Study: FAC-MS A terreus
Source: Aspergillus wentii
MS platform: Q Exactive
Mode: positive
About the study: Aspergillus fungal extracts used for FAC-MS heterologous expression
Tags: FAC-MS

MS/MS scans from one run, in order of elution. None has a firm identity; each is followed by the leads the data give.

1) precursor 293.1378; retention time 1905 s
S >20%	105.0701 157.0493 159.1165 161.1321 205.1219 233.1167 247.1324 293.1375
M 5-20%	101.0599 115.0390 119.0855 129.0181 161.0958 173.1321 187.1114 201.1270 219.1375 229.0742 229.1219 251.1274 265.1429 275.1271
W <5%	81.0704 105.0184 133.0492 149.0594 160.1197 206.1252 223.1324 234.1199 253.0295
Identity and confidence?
Fragments with one fitting formula: 173.1321 C13H17+, 161.1321 C12H17+, 159.1165 C12H15+, 157.0493 C7H9O4+, 129.0181 C5H5O4+, 119.0855 C9H11+, 115.0390 C5H7O3+, 105.0701 C8H9+, 101.0599 C5H9O2+.

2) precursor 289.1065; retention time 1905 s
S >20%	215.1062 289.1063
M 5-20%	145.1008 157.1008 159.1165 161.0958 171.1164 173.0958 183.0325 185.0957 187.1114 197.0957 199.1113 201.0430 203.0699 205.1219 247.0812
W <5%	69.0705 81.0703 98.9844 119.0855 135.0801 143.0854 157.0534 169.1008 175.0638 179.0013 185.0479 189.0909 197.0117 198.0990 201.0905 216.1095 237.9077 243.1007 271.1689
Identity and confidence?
Fragments with one fitting formula: 171.1164 C13H15+, 169.1008 C13H13+, 159.1165 C12H15+, 157.1008 C12H13+, 145.1008 C11H13+, 143.0854 C11H11+, 135.0801 C9H11O+, 119.0855 C9H11+.

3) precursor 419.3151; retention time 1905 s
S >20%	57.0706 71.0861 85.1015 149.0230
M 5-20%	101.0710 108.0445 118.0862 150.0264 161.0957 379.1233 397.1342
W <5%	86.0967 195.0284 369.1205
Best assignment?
Fragments with one fitting formula: 118.0862 C5H12NO2+, 108.0445 C6H6NO+, 101.0710 C4H9N2O+.

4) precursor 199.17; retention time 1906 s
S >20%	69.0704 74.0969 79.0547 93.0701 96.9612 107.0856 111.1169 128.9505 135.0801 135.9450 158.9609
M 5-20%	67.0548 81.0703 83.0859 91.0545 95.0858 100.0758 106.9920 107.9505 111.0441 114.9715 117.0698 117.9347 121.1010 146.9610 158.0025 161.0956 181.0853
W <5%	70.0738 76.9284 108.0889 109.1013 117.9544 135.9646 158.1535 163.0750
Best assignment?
Fragments with one fitting formula: 111.1169 C8H15+, 95.0858 C7H11+.

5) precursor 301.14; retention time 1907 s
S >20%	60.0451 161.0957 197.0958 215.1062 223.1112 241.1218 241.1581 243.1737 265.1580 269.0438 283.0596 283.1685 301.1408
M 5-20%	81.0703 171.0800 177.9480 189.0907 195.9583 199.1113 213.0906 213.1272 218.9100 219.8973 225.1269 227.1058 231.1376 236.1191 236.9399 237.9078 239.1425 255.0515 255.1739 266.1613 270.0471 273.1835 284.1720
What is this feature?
Unknown.

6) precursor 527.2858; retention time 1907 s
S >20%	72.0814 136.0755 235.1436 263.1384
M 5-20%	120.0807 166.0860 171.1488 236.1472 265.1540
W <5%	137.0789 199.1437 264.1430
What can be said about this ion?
Fragments with one fitting formula: 171.1488 C9H19N2O+, 166.0860 C9H12NO2+, 136.0755 C8H10NO+, 120.0807 C8H10N+.

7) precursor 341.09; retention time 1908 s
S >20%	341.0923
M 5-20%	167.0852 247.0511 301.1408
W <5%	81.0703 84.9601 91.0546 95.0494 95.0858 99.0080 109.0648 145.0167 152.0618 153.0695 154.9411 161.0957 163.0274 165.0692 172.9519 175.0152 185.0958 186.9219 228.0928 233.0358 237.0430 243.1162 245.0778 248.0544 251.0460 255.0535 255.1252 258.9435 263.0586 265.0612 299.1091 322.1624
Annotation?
Reads as calcium adduct ion (CaC12H22O7Na+).

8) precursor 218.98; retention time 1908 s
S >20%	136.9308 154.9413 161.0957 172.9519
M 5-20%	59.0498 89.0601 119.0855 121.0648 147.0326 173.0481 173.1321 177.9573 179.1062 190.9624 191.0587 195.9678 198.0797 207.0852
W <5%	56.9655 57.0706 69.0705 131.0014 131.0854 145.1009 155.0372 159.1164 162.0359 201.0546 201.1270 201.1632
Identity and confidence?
Not annotated.
